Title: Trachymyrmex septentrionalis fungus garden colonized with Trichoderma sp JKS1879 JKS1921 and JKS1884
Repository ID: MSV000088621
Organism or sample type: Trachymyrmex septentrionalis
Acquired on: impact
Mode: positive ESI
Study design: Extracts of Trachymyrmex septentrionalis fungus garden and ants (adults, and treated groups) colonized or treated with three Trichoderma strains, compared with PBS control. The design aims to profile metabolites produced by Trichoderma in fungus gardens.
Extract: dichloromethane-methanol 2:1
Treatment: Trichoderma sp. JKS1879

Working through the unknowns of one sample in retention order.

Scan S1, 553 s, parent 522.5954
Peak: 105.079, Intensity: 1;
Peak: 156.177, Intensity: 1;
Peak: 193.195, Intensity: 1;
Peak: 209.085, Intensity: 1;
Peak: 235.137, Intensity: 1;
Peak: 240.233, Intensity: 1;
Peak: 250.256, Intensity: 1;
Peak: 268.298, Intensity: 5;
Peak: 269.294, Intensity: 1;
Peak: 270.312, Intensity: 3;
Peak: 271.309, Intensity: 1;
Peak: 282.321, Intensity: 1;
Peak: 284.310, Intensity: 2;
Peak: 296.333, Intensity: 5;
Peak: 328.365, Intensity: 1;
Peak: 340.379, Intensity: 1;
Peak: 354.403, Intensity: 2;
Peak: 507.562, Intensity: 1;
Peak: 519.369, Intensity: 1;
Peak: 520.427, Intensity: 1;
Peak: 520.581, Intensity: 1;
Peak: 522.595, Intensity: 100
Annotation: Ion formula probably C36H76N+.

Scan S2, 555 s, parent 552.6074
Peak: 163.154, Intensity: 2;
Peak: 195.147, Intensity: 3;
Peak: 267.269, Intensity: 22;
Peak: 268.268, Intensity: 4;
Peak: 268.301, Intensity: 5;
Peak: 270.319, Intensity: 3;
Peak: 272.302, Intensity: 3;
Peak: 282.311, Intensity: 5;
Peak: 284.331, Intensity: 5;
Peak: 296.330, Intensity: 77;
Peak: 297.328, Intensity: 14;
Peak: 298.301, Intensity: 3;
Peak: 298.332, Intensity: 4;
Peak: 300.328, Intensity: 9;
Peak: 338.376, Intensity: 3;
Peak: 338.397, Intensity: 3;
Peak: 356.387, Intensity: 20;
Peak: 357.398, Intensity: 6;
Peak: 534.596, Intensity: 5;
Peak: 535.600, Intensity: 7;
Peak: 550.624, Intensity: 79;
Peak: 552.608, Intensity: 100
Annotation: Ion formula probably C37H78NO+.

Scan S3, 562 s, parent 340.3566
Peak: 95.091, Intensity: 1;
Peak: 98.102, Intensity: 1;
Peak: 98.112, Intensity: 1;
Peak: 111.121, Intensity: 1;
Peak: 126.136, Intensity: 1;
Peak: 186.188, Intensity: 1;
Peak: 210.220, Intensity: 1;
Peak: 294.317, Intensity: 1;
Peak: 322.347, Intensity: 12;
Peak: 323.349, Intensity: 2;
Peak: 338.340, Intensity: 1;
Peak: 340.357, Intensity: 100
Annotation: C22H46NO+; most likely C22H45NO as [M+H]+. No structure assigned. Confidence 0.90.
Peak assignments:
- m/z 294.317 C20H40N+ (loss of C2H6O)
- m/z 322.347 C22H44N+ (loss of H2O)
- m/z 340.357 C22H46NO+ (precursor)
Ranked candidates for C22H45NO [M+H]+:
- 2-[[(Z)-icos-11-enyl]amino]ethanol, CCCCCCCCC=CCCCCCCCCCCNCCO, p=0.28
- 3-(nonadec-1-enylamino)propan-1-ol, CCCCCCCCCCCCCCCCCC=CNCCCO, p=0.06
- CCCCCCCCCCCCCCCCC1CCC(O)C(C)N1 (in silico), p=0.03
- other, p=0.63

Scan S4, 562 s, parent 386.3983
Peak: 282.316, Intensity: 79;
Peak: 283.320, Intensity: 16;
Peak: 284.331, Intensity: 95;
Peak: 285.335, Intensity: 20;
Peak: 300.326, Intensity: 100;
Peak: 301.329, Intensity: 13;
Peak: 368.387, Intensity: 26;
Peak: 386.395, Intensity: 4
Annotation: C24H52NO2+; most likely C24H51NO2 as [M+H]+. No structure assigned. Confidence 0.72.
Peak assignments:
- m/z 282.316 C19H40N+
- m/z 284.331 C19H42N+
- m/z 300.326 C19H42NO+ (loss of C5H10O)

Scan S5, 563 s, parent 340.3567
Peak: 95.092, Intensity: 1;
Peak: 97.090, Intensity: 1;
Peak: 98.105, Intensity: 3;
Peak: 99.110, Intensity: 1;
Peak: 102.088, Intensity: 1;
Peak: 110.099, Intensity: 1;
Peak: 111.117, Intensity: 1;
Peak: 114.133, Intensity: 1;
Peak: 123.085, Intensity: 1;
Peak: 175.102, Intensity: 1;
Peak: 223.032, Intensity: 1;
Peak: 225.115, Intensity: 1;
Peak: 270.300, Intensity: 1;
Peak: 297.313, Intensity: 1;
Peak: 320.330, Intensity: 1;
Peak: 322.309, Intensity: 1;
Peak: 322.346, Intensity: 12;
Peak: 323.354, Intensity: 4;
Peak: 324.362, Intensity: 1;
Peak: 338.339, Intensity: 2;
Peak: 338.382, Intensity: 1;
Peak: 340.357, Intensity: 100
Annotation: Ion formula C22H46NO+; adduct and structure open.

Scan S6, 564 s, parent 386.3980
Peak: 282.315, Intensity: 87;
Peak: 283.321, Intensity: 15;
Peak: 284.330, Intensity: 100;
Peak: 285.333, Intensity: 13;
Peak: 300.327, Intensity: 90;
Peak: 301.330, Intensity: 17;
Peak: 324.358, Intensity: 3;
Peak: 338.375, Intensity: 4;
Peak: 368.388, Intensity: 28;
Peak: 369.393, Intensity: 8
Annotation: Ion formula probably C24H52NO2+. This ion alone may not settle the call. Confidence 0.64.
Peak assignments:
- m/z 282.315 C19H40N+
- m/z 300.327 C19H42NO+ (loss of C5H10O)
- m/z 368.388 C24H50NO+ (loss of H2O)

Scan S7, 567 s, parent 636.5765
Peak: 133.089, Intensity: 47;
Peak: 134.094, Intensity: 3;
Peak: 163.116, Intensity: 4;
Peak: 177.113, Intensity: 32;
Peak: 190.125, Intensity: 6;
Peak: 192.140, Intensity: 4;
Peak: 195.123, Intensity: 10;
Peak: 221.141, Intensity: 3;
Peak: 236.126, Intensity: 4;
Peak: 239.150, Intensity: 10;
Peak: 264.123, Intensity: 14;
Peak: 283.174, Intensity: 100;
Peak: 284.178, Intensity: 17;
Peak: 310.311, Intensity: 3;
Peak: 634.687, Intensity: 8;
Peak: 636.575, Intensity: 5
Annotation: Ion formula probably C36H78NO7+.

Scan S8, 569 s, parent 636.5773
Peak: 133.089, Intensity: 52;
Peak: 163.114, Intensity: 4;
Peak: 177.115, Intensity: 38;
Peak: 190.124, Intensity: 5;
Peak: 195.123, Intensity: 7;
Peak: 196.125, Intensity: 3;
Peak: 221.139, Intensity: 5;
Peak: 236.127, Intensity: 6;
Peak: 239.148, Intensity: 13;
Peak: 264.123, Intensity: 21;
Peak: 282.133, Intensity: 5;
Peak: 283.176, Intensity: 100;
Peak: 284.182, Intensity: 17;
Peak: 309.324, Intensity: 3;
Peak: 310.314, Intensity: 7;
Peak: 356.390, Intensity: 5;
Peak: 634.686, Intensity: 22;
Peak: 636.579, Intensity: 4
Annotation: Ion formula probably C36H78NO7+. Confidence 0.58.
Peak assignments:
- m/z 190.124 C12H16NO+
- m/z 195.123 C8H19O5+
- m/z 283.176 C12H27O7+
- m/z 310.314 C20H40NO+
- m/z 356.390 C23H50NO+
- m/z 636.579 C36H78NO7+ (precursor)

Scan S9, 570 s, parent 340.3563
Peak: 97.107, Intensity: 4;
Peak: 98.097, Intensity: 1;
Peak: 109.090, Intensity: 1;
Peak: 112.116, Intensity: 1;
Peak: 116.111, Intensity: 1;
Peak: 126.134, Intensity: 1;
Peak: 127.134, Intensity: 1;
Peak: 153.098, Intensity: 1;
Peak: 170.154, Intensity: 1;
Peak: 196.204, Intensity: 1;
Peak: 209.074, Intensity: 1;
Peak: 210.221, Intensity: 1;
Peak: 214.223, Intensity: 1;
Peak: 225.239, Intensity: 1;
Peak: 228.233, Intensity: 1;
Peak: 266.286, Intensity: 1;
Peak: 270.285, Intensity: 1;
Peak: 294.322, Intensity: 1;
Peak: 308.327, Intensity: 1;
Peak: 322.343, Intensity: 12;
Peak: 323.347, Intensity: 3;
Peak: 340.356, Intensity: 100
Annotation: Ion formula C22H46NO+; adduct and structure open. This scan alone may not settle the call.

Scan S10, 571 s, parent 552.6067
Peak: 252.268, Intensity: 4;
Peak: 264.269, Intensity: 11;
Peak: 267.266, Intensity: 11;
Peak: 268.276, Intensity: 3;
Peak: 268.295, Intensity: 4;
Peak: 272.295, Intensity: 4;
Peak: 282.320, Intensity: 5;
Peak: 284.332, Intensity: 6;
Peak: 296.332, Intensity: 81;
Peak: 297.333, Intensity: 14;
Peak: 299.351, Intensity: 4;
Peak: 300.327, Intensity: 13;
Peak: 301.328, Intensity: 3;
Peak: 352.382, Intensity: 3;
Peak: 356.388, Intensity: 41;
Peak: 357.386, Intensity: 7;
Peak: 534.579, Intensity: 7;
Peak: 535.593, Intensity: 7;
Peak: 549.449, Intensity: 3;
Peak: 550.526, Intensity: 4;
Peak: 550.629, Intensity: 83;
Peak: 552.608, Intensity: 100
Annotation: Ion formula probably C37H78NO+. Confidence 0.72.
Peak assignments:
- m/z 252.268 C17H34N+
- m/z 272.295 C17H38NO+
- m/z 284.332 C19H42N+
- m/z 296.332 C20H42N+
- m/z 300.327 C19H42NO+
- m/z 356.388 C23H50NO+
- m/z 552.608 C37H78NO+ (precursor)

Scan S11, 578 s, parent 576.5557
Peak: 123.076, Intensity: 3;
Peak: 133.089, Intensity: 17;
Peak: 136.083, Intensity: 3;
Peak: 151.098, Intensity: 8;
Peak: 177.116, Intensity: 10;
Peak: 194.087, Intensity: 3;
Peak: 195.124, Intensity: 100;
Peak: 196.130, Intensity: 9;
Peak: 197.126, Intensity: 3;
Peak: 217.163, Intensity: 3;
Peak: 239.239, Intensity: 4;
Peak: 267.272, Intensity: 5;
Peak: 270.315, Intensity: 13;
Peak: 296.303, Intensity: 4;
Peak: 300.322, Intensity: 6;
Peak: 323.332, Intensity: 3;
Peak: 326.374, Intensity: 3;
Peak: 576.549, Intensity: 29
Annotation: C34H74NO5+; most likely C34H70O5 as [M+NH4]+. No structure assigned. Confidence 0.76.
Peak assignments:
- m/z 151.098 C6H15O4+
- m/z 195.124 C8H19O5+
- m/z 239.239 C16H31O+
- m/z 270.315 C18H40N+
Ranked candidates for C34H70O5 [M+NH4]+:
- CCCCCCCCCCCCCCCCCCCCCCCCCCOCCOCCOCCOCCO (in silico), p=0.15
- CCCCCCCCCCCCCOCCOCCOCCOCCOCCCCCCCCCCCCC, p=0.05
- other, p=0.80

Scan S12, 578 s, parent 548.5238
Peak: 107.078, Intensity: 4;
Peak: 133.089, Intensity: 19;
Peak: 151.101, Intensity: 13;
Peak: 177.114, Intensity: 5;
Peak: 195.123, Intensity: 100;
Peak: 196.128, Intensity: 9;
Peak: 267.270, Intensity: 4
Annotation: C32H70NO5+; most likely C32H66O5 as [M+NH4]+. No structure assigned. Confidence 0.76.
Peak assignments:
- m/z 195.123 C8H19O5+
- m/z 267.270 C18H35O+
Ranked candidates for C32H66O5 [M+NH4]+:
- CCCCCCCCCCCCCCCCCCCCCCCCOCCOCCOCCOCCO (in silico), p=0.20
- other, p=0.80

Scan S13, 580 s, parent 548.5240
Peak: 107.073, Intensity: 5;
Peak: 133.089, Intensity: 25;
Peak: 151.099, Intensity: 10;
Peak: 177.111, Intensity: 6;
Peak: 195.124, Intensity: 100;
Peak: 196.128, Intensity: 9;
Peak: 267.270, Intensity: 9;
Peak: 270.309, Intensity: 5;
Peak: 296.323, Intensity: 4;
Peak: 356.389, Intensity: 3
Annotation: C32H70NO5+; most likely C32H66O5 as [M+NH4]+. No structure assigned. Confidence 0.75.
Peak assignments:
- m/z 195.124 C8H19O5+
- m/z 267.270 C18H35O+
Ranked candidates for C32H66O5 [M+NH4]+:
- CCCCCCCCCCCCCCCCCCCCCCCCOCCOCCOCCOCCO (in silico), p=0.20
- other, p=0.80

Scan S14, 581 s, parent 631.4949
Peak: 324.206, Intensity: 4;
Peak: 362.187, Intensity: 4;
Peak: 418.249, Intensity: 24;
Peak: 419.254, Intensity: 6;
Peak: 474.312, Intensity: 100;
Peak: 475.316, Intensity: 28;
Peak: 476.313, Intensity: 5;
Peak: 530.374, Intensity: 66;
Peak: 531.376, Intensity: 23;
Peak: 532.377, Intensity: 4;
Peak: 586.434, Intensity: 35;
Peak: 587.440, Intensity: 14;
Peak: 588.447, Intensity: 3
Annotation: Ion formula probably C37H68NaO6+. This scan alone may not settle the call. Some main peaks are unassigned, so the spectrum may be mixed.

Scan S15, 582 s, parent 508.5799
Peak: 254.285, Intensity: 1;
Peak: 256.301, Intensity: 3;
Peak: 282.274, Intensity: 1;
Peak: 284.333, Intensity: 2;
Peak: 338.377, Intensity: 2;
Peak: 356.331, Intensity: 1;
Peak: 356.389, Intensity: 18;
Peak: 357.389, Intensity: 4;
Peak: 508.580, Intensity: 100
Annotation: Ion formula C35H74N+; adduct and structure open. This scan alone may not settle the call.

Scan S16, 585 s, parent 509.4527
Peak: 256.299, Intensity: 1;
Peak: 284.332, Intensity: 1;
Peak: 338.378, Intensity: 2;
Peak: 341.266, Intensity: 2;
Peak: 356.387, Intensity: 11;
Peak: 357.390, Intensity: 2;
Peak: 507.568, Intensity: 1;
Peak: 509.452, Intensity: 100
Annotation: Ion formula C30H62NaO4+; adduct and structure open. This ion alone may not settle the call.

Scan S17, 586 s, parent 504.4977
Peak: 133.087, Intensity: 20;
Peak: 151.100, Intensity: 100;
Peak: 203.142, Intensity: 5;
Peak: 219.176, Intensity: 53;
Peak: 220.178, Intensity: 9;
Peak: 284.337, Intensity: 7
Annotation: Ion formula C30H66NO4+; adduct and structure open.

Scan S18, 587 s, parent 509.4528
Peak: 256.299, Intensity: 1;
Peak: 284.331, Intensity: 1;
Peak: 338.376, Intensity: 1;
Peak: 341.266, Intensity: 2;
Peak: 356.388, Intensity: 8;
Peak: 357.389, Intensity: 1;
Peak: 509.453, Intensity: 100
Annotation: Ion formula C30H62NaO4+; adduct and structure open. This ion alone may not settle the call.

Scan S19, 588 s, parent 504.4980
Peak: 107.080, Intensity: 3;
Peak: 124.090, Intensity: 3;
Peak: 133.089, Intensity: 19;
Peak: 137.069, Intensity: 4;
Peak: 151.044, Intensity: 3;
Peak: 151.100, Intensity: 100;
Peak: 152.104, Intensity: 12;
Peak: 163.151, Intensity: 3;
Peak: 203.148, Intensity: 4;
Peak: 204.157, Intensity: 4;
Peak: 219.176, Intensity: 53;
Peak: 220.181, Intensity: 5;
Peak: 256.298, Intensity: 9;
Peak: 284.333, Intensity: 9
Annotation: Ion formula probably C30H66NO4+. This ion alone may not settle the call.

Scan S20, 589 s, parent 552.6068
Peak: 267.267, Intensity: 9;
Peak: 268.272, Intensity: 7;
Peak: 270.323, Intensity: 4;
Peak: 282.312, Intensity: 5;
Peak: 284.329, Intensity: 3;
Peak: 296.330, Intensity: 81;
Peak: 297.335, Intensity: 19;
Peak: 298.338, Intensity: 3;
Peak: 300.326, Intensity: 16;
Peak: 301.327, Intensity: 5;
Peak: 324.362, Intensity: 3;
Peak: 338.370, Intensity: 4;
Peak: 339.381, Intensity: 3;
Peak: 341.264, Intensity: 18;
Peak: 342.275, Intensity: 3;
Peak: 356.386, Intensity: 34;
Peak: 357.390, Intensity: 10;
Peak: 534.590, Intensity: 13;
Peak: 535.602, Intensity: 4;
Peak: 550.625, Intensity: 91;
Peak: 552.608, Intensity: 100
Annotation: Ion formula probably C37H78NO+.

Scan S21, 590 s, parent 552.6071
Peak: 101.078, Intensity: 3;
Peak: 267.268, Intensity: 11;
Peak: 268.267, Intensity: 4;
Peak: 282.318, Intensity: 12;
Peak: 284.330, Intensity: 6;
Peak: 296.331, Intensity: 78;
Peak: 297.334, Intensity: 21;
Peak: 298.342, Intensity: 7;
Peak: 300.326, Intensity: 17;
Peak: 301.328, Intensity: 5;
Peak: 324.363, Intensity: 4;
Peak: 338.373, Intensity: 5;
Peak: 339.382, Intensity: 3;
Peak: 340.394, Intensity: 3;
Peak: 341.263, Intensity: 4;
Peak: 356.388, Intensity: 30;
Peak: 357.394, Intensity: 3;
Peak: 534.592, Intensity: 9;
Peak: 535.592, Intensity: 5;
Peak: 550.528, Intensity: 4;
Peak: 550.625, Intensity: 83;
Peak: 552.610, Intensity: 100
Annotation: Ion formula probably C37H78NO+. Confidence 0.72.
Peak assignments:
- m/z 267.268 C18H35O+
- m/z 282.318 C19H40N+
- m/z 296.331 C20H42N+
- m/z 300.326 C19H42NO+
- m/z 324.363 C22H46N+
- m/z 356.388 C23H50NO+
- m/z 552.610 C37H78NO+ (precursor)

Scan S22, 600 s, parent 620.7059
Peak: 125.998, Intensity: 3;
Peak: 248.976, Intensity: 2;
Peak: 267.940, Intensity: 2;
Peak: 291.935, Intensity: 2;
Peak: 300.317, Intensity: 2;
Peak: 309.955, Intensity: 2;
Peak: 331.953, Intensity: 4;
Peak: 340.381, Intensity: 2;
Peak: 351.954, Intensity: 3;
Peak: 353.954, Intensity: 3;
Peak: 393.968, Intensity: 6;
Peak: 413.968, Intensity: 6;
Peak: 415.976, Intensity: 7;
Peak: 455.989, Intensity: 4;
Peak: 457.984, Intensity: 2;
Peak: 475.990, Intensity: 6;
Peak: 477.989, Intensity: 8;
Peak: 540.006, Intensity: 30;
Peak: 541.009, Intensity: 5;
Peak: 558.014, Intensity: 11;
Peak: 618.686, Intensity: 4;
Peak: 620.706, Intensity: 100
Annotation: Likely inorganic or metal-containing ion. Confidence 0.80.
